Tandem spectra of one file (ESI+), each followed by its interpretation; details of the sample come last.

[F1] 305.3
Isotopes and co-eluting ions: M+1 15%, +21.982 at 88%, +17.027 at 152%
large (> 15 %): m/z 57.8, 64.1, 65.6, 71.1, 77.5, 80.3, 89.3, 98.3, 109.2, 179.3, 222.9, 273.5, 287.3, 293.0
Ion formula C17H37O4+; adduct and structure open. This ion alone may not settle the call. Eluted at 1390 s. Collision energy 30.

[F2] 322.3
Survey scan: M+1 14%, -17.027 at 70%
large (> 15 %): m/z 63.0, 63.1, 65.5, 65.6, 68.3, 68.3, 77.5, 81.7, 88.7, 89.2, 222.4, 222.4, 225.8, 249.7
Ion formula C17H40NO4+; adduct and structure open. This scan alone may not settle the call. Eluted at 1388 s. Collision energy 30.

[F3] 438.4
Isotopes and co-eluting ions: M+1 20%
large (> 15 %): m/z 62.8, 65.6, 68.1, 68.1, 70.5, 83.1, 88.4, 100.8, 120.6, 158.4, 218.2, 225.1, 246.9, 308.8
Ion formula C23H52NO6+; adduct and structure open. This scan alone may not settle the call. Eluted at 1392 s. Collision energy 30.

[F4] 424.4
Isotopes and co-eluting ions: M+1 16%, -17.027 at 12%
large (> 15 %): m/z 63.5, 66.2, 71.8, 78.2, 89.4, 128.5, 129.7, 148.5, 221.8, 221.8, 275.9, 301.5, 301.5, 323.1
Best ion formula, uncertain: C22H50NO6+. This scan alone may not settle the call. Eluted at 1390 s. Collision energy 30.

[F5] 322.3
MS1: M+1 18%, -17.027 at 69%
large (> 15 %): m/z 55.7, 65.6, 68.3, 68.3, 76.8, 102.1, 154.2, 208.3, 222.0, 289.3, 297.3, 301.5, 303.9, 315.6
Ion formula C17H40NO4+; adduct and structure open. This ion alone may not settle the call. Eluted at 1393 s. Collision energy 30.

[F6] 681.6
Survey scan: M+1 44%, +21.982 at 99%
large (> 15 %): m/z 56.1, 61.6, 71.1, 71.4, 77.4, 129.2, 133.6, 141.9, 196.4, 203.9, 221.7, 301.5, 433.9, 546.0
Ion formula C42H85N2O4+; adduct and structure open. This scan alone may not settle the call. Eluted at 1386 s. Collision energy 30.

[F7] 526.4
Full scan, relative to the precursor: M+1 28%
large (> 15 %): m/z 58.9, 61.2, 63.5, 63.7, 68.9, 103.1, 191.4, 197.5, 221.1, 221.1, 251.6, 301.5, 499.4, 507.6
Best ion formula, uncertain: C27H60NO8+. This spectrum alone may not be enough to confirm it. Eluted at 1386 s. Collision energy 30.

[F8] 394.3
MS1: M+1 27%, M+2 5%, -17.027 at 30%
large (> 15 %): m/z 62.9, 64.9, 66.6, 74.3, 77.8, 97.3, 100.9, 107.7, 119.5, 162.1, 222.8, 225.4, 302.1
Ion formula C21H48NO5+; adduct and structure open. This scan alone may not settle the call. Eluted at 1390 s. Collision energy 30.

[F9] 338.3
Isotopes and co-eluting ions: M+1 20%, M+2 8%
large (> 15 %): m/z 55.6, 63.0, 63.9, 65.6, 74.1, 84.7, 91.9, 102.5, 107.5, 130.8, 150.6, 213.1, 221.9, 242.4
Ion formula C22H44NO+; adduct and structure open. This scan alone may not settle the call. Eluted at 1394 s. Collision energy 30.

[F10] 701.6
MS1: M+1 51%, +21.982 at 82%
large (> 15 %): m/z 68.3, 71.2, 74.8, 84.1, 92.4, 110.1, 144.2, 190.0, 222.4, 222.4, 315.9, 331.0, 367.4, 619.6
Ion formula C42H82N2NaO4+; adduct and structure open. This ion alone may not settle the call. Eluted at 1393 s. Collision energy 30.

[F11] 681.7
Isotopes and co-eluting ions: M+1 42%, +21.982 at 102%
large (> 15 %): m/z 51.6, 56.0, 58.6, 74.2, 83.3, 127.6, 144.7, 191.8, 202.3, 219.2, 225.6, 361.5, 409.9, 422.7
Ion formula C42H85N2O4+; adduct and structure open. This scan alone may not settle the call. Eluted at 1391 s. Collision energy 30.

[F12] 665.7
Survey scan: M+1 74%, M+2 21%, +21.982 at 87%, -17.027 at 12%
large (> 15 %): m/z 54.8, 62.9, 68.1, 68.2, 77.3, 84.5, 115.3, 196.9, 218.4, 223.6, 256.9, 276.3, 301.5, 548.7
Best ion formula, uncertain: C42H85N2O3+. This scan alone may not settle the call. Eluted at 1389 s. Collision energy 30.

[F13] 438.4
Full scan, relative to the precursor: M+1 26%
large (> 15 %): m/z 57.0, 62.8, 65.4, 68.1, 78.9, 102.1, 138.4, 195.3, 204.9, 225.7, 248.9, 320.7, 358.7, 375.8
Ion formula C23H52NO6+; adduct and structure open. This scan alone may not settle the call. Eluted at 1386 s. Collision energy 30.

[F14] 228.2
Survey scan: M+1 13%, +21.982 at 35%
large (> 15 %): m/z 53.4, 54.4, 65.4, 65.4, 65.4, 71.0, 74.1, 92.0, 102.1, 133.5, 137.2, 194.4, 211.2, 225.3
Ion formula C13H26NO2+; adduct and structure open. This scan alone may not settle the call. Eluted at 1392 s. Collision energy 30.

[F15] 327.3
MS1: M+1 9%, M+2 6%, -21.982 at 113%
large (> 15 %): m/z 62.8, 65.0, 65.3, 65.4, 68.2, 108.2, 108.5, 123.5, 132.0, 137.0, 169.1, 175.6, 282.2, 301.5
Ion formula C17H36NaO4+; adduct and structure open. This ion alone may not settle the call. Eluted at 1390 s. Collision energy 30.

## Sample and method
Instrument: Thermo Q Exactive HF-X Orbitrap
Method: reversed phase C30, polarity switching
Run type: pooled QC
Sample metadata: sec fraction: QC Pool; material: Blood (plasma); chromatography: Reversed phase; Thermo Accucore C30 (150 x 2.1 mm, 2.6 µm); sample source: Plasma VLDL Fraction
Dataset: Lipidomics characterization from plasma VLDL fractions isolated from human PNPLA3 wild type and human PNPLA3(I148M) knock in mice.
